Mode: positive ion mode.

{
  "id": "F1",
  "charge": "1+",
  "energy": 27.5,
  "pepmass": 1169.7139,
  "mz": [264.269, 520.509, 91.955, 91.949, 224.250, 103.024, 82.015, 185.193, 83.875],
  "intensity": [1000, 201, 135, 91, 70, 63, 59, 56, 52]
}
Tentatively CCCCCCCCCCCCCC=CC(O)C(COC1OC(CO)C(OC2OC(CO)C(O)C(OC3(C(=O)O)CC(O)C(NC(=O)CO)C(C(O)C(O)CO)O3)C2O)C(O)C1O)NC(=O)CCCCCCCCCCCCCCC or a related isomer (C57H104N2O22, [M+H]+). This scan alone may not settle the call. Confidence 0.51. Elutes at 434 s.
Fragment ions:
264.269 C18H34N+
Structure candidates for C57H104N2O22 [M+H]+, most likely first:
CCCCCCCCCCCCCC=CC(O)C(COC1OC(CO)C(OC2OC(CO)C(O)C(OC3(C(=O)O)CC(O)C(NC(=O)CO)C(C(O)C(O)CO)O3)C2O)C(O)C1O)NC(=O)CCCCCCCCCCCCCCC, p=0.12
none of these, p=0.88

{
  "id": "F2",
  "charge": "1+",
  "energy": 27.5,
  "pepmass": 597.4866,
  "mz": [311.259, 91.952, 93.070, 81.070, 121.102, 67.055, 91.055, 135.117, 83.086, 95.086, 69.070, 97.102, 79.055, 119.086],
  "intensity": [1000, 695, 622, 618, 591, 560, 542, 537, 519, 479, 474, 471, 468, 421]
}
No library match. No formula scored well. Small ions: 135.117 C10H15+, 121.102 C9H13+, 119.086 C9H11+, 97.102 C7H13+, 95.086 C7H11+, 93.070 C7H9+, 91.055 C7H7+, 83.086 C6H11+, 81.070 C6H9+, 79.055 C6H7+, 69.070 C5H9+, 67.055 C5H7+. Elutes at 434 s.

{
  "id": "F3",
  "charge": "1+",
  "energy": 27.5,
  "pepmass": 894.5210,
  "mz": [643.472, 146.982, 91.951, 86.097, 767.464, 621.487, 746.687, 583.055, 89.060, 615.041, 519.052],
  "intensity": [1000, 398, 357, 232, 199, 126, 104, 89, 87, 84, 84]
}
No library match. No formula scored well. Small ions: 89.060 C4H9O2+, 86.097 C5H12N+. Elutes at 438 s.

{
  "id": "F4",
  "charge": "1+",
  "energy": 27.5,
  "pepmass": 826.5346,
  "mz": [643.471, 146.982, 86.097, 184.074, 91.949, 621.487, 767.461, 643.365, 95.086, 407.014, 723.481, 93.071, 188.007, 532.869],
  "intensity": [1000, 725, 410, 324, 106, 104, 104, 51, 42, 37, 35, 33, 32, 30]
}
C46H78NNaO8P+; most likely C46H78NO8P as [M+Na]+. No structure assigned. Confidence 0.87. Elutes at 440 s.
Fragment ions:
86.097 C5H12N+
95.086 C7H11+
146.982 C2H5NaO4P+
767.461 C43H69NaO8P+ (C3H9N lost)

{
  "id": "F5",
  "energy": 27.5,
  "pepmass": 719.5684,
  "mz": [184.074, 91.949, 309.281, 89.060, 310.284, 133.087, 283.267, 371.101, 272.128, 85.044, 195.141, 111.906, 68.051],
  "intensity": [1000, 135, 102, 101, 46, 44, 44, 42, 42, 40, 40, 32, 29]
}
Probably SM 34:1;O3, C39H79N2O7P, as [M+H]+. Confidence 0.71. The spectrum may be mixed. Elutes at 432 s.
Fragment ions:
184.074 C5H15NO4P+
309.281 C20H37O2+

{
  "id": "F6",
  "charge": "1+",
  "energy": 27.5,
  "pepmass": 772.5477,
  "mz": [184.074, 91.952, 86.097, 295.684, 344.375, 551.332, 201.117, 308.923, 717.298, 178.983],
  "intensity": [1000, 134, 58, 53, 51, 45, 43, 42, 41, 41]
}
Probably PC 34:3;O, C42H78NO9P, as [M+H]+. This scan alone may not settle the call. Confidence 0.75. Elutes at 432 s.
Fragment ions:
86.097 C5H12N+
184.074 C5H15NO4P+

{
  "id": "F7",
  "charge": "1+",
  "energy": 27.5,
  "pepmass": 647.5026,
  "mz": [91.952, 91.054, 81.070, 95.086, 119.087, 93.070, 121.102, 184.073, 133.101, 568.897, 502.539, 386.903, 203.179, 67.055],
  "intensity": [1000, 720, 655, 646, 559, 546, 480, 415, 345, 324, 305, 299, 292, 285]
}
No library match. No formula scored well. Small ions: 121.102 C9H13+, 119.087 C9H11+, 95.086 C7H11+, 93.070 C7H9+, 91.054 C7H7+, 81.070 C6H9+, 67.055 C5H7+. Elutes at 432 s.

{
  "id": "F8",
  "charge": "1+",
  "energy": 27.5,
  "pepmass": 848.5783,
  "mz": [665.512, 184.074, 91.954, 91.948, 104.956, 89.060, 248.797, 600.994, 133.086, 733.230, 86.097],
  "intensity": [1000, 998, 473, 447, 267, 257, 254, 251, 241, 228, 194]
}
Best ion formula, uncertain: C46H84NNaO9P+. Confidence 0.70. Elutes at 432 s.
Fragment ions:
86.097 C5H12N+

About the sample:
Source: Mus musculus
Mass spectrometer: Thermo Q Exactive Orbitrap
Material: blood plasma
Treatment: dimethyl fumarate
Medium: high-fat diet
This injection: diet: HFD; chromatography: Reversed phase; Thermo Acclaim C30 (150 x 2.1mm,3um); sample source: Plasma
Data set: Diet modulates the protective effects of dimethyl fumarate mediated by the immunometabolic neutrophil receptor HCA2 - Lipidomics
